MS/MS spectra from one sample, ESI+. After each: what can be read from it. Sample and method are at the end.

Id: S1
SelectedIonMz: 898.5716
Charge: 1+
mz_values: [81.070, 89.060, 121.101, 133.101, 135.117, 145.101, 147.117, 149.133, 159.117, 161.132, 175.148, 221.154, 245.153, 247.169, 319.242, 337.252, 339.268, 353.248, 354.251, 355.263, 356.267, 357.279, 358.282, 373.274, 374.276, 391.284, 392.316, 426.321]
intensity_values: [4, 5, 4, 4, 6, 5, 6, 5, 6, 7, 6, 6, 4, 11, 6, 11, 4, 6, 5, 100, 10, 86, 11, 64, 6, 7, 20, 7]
Small ions: 161.132 C12H17+, 159.117 C12H15+, 147.117 C11H15+, 145.101 C11H13+, 135.117 C10H15+. Retention 4.5 min.

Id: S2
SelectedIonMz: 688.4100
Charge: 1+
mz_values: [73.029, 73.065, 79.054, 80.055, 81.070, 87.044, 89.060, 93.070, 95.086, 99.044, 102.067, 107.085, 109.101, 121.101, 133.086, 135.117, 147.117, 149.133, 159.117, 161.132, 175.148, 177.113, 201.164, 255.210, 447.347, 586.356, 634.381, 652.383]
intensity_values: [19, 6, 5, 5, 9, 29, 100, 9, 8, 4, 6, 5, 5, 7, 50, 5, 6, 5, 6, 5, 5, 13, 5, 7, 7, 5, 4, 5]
Small ions: 161.132 C12H17+, 159.117 C12H15+, 147.117 C11H15+, 135.117 C10H15+, 121.101 C9H13+, 107.085 C8H11+, 95.086 C7H11+, 93.070 C7H9+, 89.060 C4H9O2+, 87.044 C4H7O2+, 81.070 C6H9+, 73.065 C4H9O+, 73.029 C3H5O2+. Tentative formulas, best first: C31H62NO15+ (score 0.39, explains 97%). Retention 4.7 min.

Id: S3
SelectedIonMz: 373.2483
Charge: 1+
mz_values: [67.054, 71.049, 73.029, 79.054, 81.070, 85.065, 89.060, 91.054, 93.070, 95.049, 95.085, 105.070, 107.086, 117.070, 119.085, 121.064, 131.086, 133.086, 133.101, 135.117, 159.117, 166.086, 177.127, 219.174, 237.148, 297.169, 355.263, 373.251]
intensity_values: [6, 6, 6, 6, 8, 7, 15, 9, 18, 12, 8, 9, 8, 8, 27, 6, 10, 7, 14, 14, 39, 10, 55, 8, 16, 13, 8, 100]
Small ions: 159.117 C12H15+, 135.117 C10H15+, 131.086 C10H11+, 119.085 C9H11+, 117.070 C9H9+, 107.086 C8H11+, 105.070 C8H9+, 95.085 C7H11+, 95.049 C6H7O+, 93.070 C7H9+, 91.054 C7H7+, 89.060 C4H9O2+, 85.065 C5H9O+, 81.070 C6H9+, 79.054 C6H7+, 73.029 C3H5O2+, 71.049 C4H7O+, 67.054 C5H7+. Retention 4.7 min.

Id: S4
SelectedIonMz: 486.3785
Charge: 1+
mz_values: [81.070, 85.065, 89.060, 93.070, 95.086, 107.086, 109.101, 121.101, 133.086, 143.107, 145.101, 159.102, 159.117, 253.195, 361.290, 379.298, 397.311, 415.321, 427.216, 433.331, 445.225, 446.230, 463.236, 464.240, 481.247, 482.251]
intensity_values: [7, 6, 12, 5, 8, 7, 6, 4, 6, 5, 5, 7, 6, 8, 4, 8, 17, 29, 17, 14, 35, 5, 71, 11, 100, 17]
Ion C27H52NO6+, likely [M+NH4]+ of C27H48O6; structure open. Much of the strong signal is not assigned to this ion. Retention 4.5 min.

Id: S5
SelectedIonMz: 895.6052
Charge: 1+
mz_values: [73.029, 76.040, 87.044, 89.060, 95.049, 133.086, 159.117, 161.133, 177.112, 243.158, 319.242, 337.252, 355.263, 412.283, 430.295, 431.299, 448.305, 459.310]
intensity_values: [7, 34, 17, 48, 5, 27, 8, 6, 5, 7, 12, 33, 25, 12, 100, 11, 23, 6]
ion: ["C3H5O2+", "C2H6NO2+", "C4H7O2+", null, "C6H7O+", null, "C12H15+", "C12H17+", null, "C13H23O4+", "C24H31+", "C24H33O+", "C24H35O2+", "C26H38NO3+", "C26H40NO4+", null, "C26H42NO5+", "C28H43O5+"]
Best ion formula, uncertain: C52H83N2O10+. Retention 4.7 min.

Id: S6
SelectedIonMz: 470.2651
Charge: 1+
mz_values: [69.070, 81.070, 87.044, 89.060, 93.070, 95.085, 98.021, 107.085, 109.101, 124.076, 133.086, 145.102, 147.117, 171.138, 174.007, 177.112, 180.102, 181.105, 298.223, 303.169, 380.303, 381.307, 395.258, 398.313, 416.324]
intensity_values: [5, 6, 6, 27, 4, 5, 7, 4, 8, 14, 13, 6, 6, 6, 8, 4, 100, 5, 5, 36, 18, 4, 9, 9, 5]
Small ions: 171.138 C10H19O2+, 147.117 C11H15+, 145.102 C11H13+, 124.076 C7H10NO+, 109.101 C8H13+, 95.085 C7H11+, 89.060 C4H9O2+, 87.044 C4H7O2+, 81.070 C6H9+, 69.070 C5H9+. Retention 4.7 min.

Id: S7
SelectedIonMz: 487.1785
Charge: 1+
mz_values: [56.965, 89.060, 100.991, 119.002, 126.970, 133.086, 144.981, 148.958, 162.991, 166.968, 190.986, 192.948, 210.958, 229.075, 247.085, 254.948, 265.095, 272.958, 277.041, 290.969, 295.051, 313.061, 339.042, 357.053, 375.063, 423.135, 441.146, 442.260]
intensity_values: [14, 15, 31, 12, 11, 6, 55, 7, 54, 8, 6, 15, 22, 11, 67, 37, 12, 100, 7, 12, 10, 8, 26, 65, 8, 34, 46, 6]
Small ions: 89.060 C4H9O2+. Retention 4.7 min.

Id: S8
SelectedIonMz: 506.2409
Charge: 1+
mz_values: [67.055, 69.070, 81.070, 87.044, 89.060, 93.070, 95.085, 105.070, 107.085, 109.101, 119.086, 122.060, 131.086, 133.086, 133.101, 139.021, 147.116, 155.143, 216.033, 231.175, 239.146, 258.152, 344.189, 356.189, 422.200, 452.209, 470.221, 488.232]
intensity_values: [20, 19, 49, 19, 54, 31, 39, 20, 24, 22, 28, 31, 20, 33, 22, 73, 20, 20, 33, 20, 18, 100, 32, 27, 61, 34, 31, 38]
ion: ["C5H7+", "C5H9+", "C6H9+", "C4H7O2+", "C4H9O2+", "C7H9+", "C7H11+", "C8H9+", "C8H11+", "C8H13+", "C9H11+", "C7H8NO+", "C10H11+", null, null, "C7H7OS+", "C11H15+", "C10H19O+", "C8H10NO4S+", "C16H23O+", "C14H23OS+", "C13H24NO2S+", "C17H30NO4S+", "C18H30NO4S+", "C22H32NO5S+ (CH8O4 lost)", "C23H34NO6S+ (3 H2O lost)", "C23H36NO7S+ (2 H2O lost)", "C23H38NO8S+ (H2O lost)"]
Best ion formula, uncertain: C23H40NO9S+. Retention 4.7 min.

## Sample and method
Organism: Homo sapiens
Instrument: Q Exactive
Study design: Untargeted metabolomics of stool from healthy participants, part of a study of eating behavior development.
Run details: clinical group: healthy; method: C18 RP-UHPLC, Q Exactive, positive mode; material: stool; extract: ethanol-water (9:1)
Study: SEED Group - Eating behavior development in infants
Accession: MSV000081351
